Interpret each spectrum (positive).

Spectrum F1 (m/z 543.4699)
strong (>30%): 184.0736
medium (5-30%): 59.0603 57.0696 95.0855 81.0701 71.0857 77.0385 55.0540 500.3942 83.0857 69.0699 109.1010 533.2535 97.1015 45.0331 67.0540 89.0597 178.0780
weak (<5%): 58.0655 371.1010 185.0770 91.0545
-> Low-mass fragments fit 109.1010 C8H13+, 97.1015 C7H13+, 95.0855 C7H11+, 89.0597 C4H9O2+, 83.0857 C6H11+, 81.0701 C6H9+, 77.0385 C6H5+, 71.0857 C5H11+, 69.0699 C5H9+, 67.0540 C5H7+, 59.0603 C2H7N2+, 57.0696 C4H9+, 55.0540 C4H7+, 45.0331 C2H5O+. RT = 17.1 min

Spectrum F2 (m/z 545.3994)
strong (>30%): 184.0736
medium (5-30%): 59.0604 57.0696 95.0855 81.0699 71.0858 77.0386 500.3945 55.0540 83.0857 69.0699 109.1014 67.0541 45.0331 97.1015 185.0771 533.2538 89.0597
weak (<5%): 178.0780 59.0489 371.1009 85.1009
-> Low-mass fragments fit 109.1014 C8H13+, 97.1015 C7H13+, 95.0855 C7H11+, 89.0597 C4H9O2+, 83.0857 C6H11+, 81.0699 C6H9+, 77.0386 C6H5+, 71.0858 C5H11+, 69.0699 C5H9+, 67.0541 C5H7+, 59.0604 C2H7N2+, 57.0696 C4H9+, 55.0540 C4H7+, 45.0331 C2H5O+. RT = 17.1 min

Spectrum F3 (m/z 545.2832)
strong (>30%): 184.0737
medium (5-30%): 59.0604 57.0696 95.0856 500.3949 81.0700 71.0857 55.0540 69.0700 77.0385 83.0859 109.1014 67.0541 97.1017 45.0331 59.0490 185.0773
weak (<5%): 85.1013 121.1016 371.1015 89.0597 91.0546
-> Low-mass fragments fit 109.1014 C8H13+, 97.1017 C7H13+, 95.0856 C7H11+, 83.0859 C6H11+, 81.0700 C6H9+, 77.0385 C6H5+, 71.0857 C5H11+, 69.0700 C5H9+, 67.0541 C5H7+, 59.0604 C2H7N2+, 59.0490 C3H7O+, 57.0696 C4H9+, 55.0540 C4H7+, 45.0331 C2H5O+. RT = 16.9 min

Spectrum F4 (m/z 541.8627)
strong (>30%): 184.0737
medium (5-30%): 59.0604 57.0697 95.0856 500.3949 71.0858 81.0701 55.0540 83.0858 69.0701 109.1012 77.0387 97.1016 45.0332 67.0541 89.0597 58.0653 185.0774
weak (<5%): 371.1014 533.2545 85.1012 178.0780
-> Low-mass fragments fit 109.1012 C8H13+, 97.1016 C7H13+, 95.0856 C7H11+, 89.0597 C4H9O2+, 83.0858 C6H11+, 81.0701 C6H9+, 77.0387 C6H5+, 71.0858 C5H11+, 69.0701 C5H9+, 67.0541 C5H7+, 59.0604 C2H7N2+, 58.0653 C3H8N+, 57.0697 C4H9+, 55.0540 C4H7+, 45.0332 C2H5O+. RT = 17.1 min

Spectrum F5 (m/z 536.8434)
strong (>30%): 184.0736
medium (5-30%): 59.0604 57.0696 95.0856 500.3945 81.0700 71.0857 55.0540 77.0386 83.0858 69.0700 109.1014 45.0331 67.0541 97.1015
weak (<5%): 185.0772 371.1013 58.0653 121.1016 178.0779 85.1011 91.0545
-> Low-mass fragments fit 109.1014 C8H13+, 97.1015 C7H13+, 95.0856 C7H11+, 83.0858 C6H11+, 81.0700 C6H9+, 77.0386 C6H5+, 71.0857 C5H11+, 69.0700 C5H9+, 67.0541 C5H7+, 59.0604 C2H7N2+, 57.0696 C4H9+, 55.0540 C4H7+, 45.0331 C2H5O+. RT = 17.0 min

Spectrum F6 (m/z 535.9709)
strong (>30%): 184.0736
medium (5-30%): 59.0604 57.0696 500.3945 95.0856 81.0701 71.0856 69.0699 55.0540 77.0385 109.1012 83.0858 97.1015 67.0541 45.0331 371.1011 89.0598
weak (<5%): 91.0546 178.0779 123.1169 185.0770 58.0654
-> Low-mass fragments fit 109.1012 C8H13+, 97.1015 C7H13+, 95.0856 C7H11+, 89.0598 C4H9O2+, 83.0858 C6H11+, 81.0701 C6H9+, 77.0385 C6H5+, 71.0856 C5H11+, 69.0699 C5H9+, 67.0541 C5H7+, 59.0604 C2H7N2+, 57.0696 C4H9+, 55.0540 C4H7+, 45.0331 C2H5O+. RT = 17.0 min

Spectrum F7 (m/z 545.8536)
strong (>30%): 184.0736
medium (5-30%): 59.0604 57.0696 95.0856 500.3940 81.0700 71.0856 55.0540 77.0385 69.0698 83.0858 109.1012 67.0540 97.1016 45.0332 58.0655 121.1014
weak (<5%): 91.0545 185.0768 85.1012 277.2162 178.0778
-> Low-mass fragments fit 121.1014 C9H13+, 109.1012 C8H13+, 97.1016 C7H13+, 95.0856 C7H11+, 83.0858 C6H11+, 81.0700 C6H9+, 77.0385 C6H5+, 71.0856 C5H11+, 69.0698 C5H9+, 67.0540 C5H7+, 59.0604 C2H7N2+, 58.0655 C3H8N+, 57.0696 C4H9+, 55.0540 C4H7+, 45.0332 C2H5O+. RT = 17.0 min

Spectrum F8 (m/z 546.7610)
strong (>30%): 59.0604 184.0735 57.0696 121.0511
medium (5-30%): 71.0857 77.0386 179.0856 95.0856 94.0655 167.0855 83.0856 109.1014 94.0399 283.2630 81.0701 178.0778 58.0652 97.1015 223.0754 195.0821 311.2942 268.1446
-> Low-mass fragments fit 109.1014 C8H13+, 97.1015 C7H13+, 95.0856 C7H11+, 94.0655 C6H8N+, 94.0399 C4H4N3+, 83.0856 C6H11+, 81.0701 C6H9+, 77.0386 C6H5+, 71.0857 C5H11+, 59.0604 C2H7N2+, 58.0652 C3H8N+, 57.0696 C4H9+. RT = 17.1 min

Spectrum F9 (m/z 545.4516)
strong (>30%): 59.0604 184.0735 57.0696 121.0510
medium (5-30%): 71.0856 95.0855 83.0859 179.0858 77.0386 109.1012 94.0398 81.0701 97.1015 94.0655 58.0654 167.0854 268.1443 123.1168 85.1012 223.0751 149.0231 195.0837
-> Low-mass fragments fit 149.0231 C8H5O3+, 123.1168 C9H15+, 109.1012 C8H13+, 97.1015 C7H13+, 95.0855 C7H11+, 94.0655 C6H8N+, 94.0398 C4H4N3+, 85.1012 C6H13+, 83.0859 C6H11+, 81.0701 C6H9+, 77.0386 C6H5+, 71.0856 C5H11+, 59.0604 C2H7N2+, 58.0654 C3H8N+, 57.0696 C4H9+. RT = 17.0 min

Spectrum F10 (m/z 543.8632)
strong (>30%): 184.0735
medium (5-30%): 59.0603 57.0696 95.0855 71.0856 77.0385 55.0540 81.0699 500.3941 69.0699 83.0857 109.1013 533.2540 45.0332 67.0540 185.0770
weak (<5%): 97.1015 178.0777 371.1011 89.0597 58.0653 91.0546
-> Low-mass fragments fit 109.1013 C8H13+, 95.0855 C7H11+, 83.0857 C6H11+, 81.0699 C6H9+, 77.0385 C6H5+, 71.0856 C5H11+, 69.0699 C5H9+, 67.0540 C5H7+, 59.0603 C2H7N2+, 57.0696 C4H9+, 55.0540 C4H7+, 45.0332 C2H5O+. RT = 17.1 min

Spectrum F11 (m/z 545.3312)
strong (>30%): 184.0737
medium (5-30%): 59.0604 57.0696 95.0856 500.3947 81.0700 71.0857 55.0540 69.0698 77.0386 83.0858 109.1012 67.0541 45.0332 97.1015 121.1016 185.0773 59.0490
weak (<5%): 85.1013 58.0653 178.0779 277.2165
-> Low-mass fragments fit 121.1016 C9H13+, 109.1012 C8H13+, 97.1015 C7H13+, 95.0856 C7H11+, 83.0858 C6H11+, 81.0700 C6H9+, 77.0386 C6H5+, 71.0857 C5H11+, 69.0698 C5H9+, 67.0541 C5H7+, 59.0604 C2H7N2+, 59.0490 C3H7O+, 57.0696 C4H9+, 55.0540 C4H7+, 45.0332 C2H5O+. RT = 17.0 min

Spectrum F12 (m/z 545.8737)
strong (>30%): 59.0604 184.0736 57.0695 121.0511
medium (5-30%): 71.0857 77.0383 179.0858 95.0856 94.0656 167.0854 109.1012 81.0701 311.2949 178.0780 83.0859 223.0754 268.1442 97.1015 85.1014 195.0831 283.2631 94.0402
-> Low-mass fragments fit 109.1012 C8H13+, 97.1015 C7H13+, 95.0856 C7H11+, 94.0656 C6H8N+, 94.0402 C4H4N3+, 85.1014 C6H13+, 83.0859 C6H11+, 81.0701 C6H9+, 77.0383 C6H5+, 71.0857 C5H11+, 59.0604 C2H7N2+, 57.0695 C4H9+. RT = 17.1 min

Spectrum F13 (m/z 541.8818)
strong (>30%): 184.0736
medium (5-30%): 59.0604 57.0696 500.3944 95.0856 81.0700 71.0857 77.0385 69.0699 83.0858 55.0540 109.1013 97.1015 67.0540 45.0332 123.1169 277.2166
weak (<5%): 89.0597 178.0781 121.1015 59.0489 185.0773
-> Low-mass fragments fit 123.1169 C9H15+, 109.1013 C8H13+, 97.1015 C7H13+, 95.0856 C7H11+, 83.0858 C6H11+, 81.0700 C6H9+, 77.0385 C6H5+, 71.0857 C5H11+, 69.0699 C5H9+, 67.0540 C5H7+, 59.0604 C2H7N2+, 57.0696 C4H9+, 55.0540 C4H7+, 45.0332 C2H5O+. RT = 17.0 min

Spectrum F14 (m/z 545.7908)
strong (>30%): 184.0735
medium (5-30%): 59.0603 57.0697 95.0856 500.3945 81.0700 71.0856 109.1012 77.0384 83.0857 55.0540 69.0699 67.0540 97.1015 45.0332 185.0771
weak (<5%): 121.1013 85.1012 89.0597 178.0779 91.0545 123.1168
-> Low-mass fragments fit 109.1012 C8H13+, 97.1015 C7H13+, 95.0856 C7H11+, 83.0857 C6H11+, 81.0700 C6H9+, 77.0384 C6H5+, 71.0856 C5H11+, 69.0699 C5H9+, 67.0540 C5H7+, 59.0603 C2H7N2+, 57.0697 C4H9+, 55.0540 C4H7+, 45.0332 C2H5O+. RT = 17.0 min

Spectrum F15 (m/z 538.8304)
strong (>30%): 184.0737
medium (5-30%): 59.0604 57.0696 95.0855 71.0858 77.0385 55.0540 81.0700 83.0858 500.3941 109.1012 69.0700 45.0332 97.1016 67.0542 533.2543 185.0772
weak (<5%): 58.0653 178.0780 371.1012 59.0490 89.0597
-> Low-mass fragments fit 109.1012 C8H13+, 97.1016 C7H13+, 95.0855 C7H11+, 83.0858 C6H11+, 81.0700 C6H9+, 77.0385 C6H5+, 71.0858 C5H11+, 69.0700 C5H9+, 67.0542 C5H7+, 59.0604 C2H7N2+, 57.0696 C4H9+, 55.0540 C4H7+, 45.0332 C2H5O+. RT = 17.1 min

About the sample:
Species named by the depositors: Water
Run details: material: river water passive sampler extract; method: pre-defined method, reversed-phase LC-HRMS
Tags: Network
